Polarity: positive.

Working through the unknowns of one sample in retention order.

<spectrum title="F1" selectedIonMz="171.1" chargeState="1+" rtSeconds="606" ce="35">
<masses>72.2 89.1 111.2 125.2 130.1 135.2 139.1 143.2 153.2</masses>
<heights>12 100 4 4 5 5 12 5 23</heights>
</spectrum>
Best ion formula, uncertain: C7H11N2O3+. This spectrum alone may not be enough to confirm it.

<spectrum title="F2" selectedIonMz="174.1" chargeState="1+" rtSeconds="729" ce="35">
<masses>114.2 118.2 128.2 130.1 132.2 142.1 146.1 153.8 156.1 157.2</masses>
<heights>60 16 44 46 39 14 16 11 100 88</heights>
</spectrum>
Best ion formula, uncertain: C9H20NS+. This spectrum alone may not be enough to confirm it.

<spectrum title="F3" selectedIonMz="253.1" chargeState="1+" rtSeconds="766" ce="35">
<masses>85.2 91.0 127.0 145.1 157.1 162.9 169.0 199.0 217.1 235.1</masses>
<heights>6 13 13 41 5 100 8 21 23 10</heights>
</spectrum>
Best ion formula, uncertain: C10H21O7+. This spectrum alone may not be enough to confirm it.

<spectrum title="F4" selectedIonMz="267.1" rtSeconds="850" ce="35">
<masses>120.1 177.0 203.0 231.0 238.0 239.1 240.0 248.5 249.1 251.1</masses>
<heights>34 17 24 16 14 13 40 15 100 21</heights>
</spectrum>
Best ion formula, uncertain: C12H15N2O5+. This spectrum alone may not be enough to confirm it.

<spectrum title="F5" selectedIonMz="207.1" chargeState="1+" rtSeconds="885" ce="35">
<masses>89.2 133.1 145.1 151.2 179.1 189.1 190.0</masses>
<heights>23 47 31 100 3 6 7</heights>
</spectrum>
Best ion formula, uncertain: C11H15N2O2+. This spectrum alone may not be enough to confirm it.

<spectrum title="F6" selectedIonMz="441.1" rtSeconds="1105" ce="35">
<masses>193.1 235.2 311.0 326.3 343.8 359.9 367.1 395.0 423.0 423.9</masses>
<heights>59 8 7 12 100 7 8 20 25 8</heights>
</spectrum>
Best ion formula, uncertain: C17H22NaO12+. This spectrum alone may not be enough to confirm it.

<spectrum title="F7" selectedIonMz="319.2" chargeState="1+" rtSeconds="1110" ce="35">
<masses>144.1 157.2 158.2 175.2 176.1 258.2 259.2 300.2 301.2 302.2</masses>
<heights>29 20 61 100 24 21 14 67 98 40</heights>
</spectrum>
Best ion formula, uncertain: C12H23N4O6+. This spectrum alone may not be enough to confirm it.

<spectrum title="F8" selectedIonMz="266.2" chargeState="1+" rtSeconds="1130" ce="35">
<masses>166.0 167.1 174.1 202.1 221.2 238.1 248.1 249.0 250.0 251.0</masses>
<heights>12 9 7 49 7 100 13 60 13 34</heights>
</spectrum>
Best ion formula, uncertain: C13H32NO4+. This spectrum alone may not be enough to confirm it.

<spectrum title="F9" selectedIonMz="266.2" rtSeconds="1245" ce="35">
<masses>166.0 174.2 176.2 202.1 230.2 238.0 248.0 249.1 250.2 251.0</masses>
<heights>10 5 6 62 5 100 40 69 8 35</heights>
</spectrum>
Best ion formula, uncertain: C13H32NO4+. This spectrum alone may not be enough to confirm it.

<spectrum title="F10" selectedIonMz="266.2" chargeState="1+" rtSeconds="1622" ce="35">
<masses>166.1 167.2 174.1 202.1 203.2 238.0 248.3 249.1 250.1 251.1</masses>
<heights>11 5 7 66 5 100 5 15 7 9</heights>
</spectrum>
Best ion formula, uncertain: C13H32NO4+. This spectrum alone may not be enough to confirm it.

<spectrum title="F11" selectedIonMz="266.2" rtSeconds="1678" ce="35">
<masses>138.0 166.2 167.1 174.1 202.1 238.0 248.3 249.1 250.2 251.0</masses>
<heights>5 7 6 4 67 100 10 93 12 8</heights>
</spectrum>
Best ion formula, uncertain: C13H32NO4+. This spectrum alone may not be enough to confirm it.

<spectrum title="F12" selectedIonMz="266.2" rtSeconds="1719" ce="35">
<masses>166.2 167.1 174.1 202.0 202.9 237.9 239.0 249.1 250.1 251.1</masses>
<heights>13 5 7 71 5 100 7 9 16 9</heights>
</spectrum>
Best ion formula, uncertain: C13H32NO4+. This spectrum alone may not be enough to confirm it.

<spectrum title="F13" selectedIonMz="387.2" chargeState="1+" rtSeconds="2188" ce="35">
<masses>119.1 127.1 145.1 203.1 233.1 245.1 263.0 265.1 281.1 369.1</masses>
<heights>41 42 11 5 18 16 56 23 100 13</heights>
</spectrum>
Best ion formula, uncertain: C22H27O6+. This spectrum alone may not be enough to confirm it.

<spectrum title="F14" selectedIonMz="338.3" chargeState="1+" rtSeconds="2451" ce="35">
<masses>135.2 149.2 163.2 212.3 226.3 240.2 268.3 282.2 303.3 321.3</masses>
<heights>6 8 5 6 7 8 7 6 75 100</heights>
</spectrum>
Best ion formula, uncertain: C22H44NO+. This spectrum alone may not be enough to confirm it.

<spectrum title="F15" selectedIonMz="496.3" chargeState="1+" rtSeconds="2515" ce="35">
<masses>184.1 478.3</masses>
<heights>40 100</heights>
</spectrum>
Best ion formula, uncertain: C24H51NO7P+. This spectrum alone may not be enough to confirm it.

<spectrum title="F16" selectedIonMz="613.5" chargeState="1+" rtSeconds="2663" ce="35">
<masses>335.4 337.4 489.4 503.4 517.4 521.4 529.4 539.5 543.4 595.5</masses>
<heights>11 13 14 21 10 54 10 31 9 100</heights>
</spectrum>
Best ion formula, uncertain: C39H65O5+. This spectrum alone may not be enough to confirm it.

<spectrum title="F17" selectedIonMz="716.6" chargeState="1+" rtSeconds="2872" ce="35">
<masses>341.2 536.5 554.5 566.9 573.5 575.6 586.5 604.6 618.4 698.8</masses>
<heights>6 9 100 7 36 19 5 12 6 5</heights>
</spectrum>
Best ion formula, uncertain: C40H78NO9+. This spectrum alone may not be enough to confirm it. Estimated probability 0.75.

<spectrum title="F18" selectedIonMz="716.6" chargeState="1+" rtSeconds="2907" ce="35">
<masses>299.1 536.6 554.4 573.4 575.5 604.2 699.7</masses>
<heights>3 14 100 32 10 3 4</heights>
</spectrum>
Best ion formula, uncertain: C40H78NO9+. This spectrum alone may not be enough to confirm it.
